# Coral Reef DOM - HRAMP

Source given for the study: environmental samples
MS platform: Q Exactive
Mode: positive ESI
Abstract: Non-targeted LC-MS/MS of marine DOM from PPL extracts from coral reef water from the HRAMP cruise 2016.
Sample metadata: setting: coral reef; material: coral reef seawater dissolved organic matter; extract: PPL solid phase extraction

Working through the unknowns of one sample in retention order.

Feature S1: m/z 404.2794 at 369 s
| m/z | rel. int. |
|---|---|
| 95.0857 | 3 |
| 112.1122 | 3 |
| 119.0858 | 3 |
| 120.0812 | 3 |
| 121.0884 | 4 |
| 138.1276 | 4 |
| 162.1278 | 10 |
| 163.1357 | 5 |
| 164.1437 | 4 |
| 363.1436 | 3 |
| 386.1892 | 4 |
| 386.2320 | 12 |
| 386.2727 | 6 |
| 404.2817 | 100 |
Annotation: Low-mass fragments fit 164.1437 C11H18N+, 162.1278 C11H16N+, 138.1276 C9H16N+, 120.0812 C8H10N+, 119.0858 C9H11+, 112.1122 C7H14N+, 95.0857 C7H11+.

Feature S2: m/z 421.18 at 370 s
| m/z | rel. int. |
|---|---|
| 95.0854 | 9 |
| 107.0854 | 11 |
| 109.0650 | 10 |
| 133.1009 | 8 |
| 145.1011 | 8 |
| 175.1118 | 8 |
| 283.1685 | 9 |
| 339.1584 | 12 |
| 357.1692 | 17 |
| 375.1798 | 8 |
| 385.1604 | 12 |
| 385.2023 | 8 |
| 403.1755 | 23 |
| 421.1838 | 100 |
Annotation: Low-mass fragments fit 145.1011 C11H13+, 133.1009 C10H13+, 109.0650 C7H9O+, 107.0854 C8H11+, 95.0854 C7H11+.

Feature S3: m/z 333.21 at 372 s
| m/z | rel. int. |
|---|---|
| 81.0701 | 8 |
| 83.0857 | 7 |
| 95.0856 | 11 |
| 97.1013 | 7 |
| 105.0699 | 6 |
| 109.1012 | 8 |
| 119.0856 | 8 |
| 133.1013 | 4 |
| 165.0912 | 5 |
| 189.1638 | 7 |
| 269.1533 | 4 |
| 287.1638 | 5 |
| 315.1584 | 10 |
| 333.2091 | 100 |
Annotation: Low-mass fragments fit 133.1013 C10H13+, 119.0856 C9H11+, 109.1012 C8H13+, 105.0699 C8H9+, 97.1013 C7H13+, 95.0856 C7H11+, 83.0857 C6H11+, 81.0701 C6H9+.

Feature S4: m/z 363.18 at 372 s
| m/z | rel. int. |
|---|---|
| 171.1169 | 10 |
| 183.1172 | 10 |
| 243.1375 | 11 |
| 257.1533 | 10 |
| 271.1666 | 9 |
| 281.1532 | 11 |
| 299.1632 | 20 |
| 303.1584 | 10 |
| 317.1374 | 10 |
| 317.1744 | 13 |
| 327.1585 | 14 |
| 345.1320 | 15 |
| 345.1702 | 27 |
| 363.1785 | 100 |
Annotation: Low-mass fragments fit 171.1169 C13H15+.

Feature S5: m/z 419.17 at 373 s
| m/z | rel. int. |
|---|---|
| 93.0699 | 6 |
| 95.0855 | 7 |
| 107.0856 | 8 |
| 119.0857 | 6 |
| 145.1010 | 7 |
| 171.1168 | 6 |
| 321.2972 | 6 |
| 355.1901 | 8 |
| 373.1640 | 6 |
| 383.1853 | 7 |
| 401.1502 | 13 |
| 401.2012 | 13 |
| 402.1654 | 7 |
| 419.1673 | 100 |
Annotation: Low-mass fragments fit 171.1168 C13H15+, 145.1010 C11H13+, 119.0857 C9H11+, 107.0856 C8H11+, 95.0855 C7H11+, 93.0699 C7H9+.

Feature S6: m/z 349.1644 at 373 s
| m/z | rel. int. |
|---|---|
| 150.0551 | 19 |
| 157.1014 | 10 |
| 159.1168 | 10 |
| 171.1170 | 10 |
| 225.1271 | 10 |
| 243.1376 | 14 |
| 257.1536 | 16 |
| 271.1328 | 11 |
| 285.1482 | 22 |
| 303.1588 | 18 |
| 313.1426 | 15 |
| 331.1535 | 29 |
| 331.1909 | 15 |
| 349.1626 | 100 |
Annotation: Low-mass fragments fit 171.1170 C13H15+, 159.1168 C12H15+, 157.1014 C12H13+.

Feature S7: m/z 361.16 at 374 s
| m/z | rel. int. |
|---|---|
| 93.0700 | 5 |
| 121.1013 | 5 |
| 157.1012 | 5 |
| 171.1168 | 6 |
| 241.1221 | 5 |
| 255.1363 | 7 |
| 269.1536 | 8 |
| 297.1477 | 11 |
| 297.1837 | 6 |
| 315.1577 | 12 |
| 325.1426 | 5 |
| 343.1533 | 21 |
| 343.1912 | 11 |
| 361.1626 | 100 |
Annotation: Low-mass fragments fit 157.1012 C12H13+, 121.1013 C9H13+, 93.0700 C7H9+.

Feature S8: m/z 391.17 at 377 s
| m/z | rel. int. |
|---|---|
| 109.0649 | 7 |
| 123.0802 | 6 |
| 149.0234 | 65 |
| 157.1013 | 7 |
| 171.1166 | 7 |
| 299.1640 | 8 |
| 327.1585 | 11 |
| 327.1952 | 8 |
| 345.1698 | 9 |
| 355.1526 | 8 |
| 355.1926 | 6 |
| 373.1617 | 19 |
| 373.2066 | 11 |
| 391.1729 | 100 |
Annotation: Reads as calcium adduct ion (CaC16H33NO5S+). Confidence 0.53.

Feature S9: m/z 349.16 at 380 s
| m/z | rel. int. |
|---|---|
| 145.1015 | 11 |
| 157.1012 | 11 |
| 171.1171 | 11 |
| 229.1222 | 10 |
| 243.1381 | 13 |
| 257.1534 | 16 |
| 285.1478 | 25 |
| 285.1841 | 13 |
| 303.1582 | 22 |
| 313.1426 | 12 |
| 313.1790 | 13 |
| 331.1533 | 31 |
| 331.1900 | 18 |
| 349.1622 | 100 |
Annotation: Reads as calcium adduct ion (CaC14H31NO4S+). Confidence 0.56.

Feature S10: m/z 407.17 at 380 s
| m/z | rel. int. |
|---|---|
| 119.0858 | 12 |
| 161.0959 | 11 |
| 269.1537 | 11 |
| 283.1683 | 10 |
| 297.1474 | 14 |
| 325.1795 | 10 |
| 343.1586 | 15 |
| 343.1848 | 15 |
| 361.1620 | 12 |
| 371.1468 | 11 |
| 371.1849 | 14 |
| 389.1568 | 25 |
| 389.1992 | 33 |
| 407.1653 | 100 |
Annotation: Low-mass fragments fit 119.0858 C9H11+.

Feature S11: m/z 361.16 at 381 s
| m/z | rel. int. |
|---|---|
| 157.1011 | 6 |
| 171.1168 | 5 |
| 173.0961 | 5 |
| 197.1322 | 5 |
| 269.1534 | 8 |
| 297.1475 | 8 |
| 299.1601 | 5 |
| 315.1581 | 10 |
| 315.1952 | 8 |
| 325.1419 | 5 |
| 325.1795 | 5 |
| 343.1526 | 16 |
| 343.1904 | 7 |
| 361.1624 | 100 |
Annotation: Low-mass fragments fit 157.1011 C12H13+.

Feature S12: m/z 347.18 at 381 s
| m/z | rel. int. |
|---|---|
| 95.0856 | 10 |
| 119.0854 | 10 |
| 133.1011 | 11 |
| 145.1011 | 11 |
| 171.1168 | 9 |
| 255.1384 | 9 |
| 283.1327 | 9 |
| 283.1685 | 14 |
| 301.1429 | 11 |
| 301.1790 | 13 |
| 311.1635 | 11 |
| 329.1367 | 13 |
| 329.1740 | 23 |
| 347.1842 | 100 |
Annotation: Reads as calcium adduct ion (CaC15H33NO3S+). Confidence 0.51.

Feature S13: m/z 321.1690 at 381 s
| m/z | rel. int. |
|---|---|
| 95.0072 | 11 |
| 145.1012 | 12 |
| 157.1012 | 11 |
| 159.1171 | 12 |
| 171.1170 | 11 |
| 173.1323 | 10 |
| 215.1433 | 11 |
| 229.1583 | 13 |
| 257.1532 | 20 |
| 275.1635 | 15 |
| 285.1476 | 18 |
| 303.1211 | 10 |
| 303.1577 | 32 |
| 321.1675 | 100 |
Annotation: Low-mass fragments fit 173.1323 C13H17+, 171.1170 C13H15+, 159.1171 C12H15+, 157.1012 C12H13+, 145.1012 C11H13+.

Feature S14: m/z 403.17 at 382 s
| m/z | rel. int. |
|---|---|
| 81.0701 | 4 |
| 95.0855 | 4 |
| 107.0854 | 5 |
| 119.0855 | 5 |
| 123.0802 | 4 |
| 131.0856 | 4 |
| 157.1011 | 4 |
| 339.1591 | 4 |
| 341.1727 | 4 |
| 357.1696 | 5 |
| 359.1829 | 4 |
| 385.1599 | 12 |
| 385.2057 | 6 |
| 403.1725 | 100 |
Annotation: Low-mass fragments fit 157.1011 C12H13+, 131.0856 C10H11+, 119.0855 C9H11+, 107.0854 C8H11+, 95.0855 C7H11+, 81.0701 C6H9+.

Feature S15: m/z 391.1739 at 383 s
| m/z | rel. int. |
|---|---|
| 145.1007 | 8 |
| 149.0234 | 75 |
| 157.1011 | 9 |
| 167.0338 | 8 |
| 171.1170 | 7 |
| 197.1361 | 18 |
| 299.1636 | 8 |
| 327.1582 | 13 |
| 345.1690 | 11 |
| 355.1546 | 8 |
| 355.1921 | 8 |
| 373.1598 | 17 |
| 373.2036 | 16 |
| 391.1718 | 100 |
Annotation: Low-mass fragments fit 171.1170 C13H15+, 157.1011 C12H13+, 145.1007 C11H13+.

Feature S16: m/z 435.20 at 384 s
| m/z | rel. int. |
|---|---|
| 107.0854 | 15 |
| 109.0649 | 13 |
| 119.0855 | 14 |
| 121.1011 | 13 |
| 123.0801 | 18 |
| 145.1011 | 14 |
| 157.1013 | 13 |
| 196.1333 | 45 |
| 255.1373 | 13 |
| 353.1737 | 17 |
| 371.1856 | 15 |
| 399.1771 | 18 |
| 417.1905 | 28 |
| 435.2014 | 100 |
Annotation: Low-mass fragments fit 157.1013 C12H13+, 145.1011 C11H13+, 121.1011 C9H13+, 119.0855 C9H11+, 109.0649 C7H9O+, 107.0854 C8H11+.

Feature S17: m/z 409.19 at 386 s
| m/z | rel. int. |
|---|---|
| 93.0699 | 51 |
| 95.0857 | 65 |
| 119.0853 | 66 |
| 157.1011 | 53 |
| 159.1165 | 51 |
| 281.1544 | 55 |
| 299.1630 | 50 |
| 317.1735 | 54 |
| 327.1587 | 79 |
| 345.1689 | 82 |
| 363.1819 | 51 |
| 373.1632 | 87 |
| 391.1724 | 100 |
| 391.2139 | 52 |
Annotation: Reads as calcium adduct ion (CaC17H36NO5Cl+). Confidence 0.52.

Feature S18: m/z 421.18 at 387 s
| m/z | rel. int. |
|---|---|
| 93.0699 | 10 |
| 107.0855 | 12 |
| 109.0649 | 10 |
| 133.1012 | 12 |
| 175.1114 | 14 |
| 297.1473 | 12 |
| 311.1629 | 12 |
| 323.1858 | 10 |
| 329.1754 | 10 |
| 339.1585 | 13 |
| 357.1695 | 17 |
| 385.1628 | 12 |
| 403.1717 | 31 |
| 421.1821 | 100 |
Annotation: Low-mass fragments fit 133.1012 C10H13+, 109.0649 C7H9O+, 107.0855 C8H11+, 93.0699 C7H9+.

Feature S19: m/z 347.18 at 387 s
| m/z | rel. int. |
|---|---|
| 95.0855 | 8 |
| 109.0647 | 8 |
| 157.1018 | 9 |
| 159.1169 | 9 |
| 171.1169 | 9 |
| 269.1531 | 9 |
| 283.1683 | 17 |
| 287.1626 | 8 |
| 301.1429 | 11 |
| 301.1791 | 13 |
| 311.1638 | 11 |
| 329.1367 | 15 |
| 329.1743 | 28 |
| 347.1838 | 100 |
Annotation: Reads as calcium adduct ion (CaC15H33NO3S+). Confidence 0.51.

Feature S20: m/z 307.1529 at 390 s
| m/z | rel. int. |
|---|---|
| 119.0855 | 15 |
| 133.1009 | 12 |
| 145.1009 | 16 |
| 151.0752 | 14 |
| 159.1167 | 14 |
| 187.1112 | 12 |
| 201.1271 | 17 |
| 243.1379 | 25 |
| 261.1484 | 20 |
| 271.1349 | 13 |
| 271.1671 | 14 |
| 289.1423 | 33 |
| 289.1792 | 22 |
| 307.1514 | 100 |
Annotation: Low-mass fragments fit 159.1167 C12H15+, 145.1009 C11H13+, 133.1009 C10H13+, 119.0855 C9H11+.

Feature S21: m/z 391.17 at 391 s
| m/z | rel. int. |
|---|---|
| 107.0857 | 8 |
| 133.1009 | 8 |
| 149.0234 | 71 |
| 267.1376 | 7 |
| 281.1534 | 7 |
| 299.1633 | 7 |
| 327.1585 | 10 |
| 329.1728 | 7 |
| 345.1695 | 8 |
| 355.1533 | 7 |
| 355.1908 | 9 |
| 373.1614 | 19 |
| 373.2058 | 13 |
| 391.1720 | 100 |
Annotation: Reads as calcium adduct ion (CaC16H33NO5S+). Confidence 0.53.

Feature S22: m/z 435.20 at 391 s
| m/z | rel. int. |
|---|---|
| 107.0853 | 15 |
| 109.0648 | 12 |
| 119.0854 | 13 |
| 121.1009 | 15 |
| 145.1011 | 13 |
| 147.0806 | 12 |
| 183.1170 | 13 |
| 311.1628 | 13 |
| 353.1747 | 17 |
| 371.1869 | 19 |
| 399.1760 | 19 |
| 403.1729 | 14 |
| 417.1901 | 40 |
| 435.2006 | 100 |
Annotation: Low-mass fragments fit 145.1011 C11H13+, 121.1009 C9H13+, 119.0854 C9H11+, 109.0648 C7H9O+, 107.0853 C8H11+.

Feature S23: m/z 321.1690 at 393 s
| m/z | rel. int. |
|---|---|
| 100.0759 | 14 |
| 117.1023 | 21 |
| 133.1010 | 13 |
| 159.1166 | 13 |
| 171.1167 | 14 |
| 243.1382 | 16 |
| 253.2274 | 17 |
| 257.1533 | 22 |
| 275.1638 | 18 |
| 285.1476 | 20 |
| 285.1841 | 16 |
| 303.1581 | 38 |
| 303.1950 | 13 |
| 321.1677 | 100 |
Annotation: Low-mass fragments fit 171.1167 C13H15+, 159.1166 C12H15+, 133.1010 C10H13+, 117.1023 C5H13N2O+, 100.0759 C5H10NO+.

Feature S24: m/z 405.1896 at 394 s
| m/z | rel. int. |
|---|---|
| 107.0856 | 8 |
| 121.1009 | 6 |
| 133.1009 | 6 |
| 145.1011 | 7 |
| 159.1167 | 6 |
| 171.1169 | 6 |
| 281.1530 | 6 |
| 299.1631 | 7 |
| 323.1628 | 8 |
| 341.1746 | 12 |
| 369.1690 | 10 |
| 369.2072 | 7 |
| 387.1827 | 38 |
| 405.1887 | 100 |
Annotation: Low-mass fragments fit 171.1169 C13H15+, 159.1167 C12H15+, 145.1011 C11H13+, 133.1009 C10H13+, 121.1009 C9H13+, 107.0856 C8H11+.

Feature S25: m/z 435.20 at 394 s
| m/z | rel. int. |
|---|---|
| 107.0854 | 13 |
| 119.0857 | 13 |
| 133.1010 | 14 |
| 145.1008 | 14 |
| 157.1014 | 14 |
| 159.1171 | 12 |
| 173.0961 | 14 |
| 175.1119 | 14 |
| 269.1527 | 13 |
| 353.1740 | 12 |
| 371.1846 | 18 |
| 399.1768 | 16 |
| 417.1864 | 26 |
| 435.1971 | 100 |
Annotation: Low-mass fragments fit 159.1171 C12H15+, 157.1014 C12H13+, 145.1008 C11H13+, 133.1010 C10H13+, 119.0857 C9H11+, 107.0854 C8H11+.

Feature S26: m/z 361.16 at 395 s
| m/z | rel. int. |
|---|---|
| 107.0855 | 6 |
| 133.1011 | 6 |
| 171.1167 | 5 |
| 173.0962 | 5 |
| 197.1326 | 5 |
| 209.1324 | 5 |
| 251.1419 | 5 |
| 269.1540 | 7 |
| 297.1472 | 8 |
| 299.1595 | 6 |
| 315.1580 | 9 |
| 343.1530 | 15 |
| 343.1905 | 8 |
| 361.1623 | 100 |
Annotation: Low-mass fragments fit 171.1167 C13H15+, 133.1011 C10H13+, 107.0855 C8H11+.

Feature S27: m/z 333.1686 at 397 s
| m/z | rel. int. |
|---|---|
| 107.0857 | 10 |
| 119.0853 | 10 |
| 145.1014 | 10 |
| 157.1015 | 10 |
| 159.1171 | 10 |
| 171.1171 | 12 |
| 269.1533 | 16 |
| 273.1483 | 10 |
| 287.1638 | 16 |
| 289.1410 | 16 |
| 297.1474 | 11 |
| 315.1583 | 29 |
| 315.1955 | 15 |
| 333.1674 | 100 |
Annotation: Low-mass fragments fit 171.1171 C13H15+, 159.1171 C12H15+, 157.1015 C12H13+, 145.1014 C11H13+, 119.0853 C9H11+, 107.0857 C8H11+.

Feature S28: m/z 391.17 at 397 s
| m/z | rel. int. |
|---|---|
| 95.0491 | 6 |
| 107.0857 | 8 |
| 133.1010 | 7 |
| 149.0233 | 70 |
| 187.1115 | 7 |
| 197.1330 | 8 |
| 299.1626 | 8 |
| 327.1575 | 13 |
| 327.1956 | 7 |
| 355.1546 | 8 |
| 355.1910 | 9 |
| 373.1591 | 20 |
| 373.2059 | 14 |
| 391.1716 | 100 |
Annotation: Reads as calcium adduct ion (CaC16H33NO5S+). Confidence 0.53.

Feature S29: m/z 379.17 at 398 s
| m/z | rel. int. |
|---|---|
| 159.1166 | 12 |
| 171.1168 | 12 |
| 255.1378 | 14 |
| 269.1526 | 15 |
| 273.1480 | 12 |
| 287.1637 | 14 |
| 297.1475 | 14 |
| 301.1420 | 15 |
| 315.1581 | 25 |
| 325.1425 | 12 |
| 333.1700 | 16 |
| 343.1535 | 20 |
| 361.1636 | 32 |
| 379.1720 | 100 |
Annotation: Low-mass fragments fit 171.1168 C13H15+, 159.1166 C12H15+.
